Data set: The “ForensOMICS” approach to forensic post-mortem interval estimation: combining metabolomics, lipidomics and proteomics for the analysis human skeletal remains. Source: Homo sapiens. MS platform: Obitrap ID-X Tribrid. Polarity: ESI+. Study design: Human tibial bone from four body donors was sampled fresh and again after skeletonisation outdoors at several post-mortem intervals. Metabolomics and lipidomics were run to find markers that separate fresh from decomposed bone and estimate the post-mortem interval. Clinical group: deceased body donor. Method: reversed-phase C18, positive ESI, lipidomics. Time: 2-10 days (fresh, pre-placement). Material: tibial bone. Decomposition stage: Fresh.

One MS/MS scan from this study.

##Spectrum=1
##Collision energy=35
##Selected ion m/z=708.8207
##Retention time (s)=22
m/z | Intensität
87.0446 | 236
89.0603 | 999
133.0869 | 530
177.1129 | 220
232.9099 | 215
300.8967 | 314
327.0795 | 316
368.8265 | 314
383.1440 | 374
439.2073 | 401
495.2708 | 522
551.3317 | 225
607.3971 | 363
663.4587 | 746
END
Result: Fragments with one fitting formula: 89.0603 C4H9O2+, 87.0446 C4H7O2+. Often a marker: 89.0603 (polyethylene glycol unit); isomers are possible. The spectrum may be mixed.
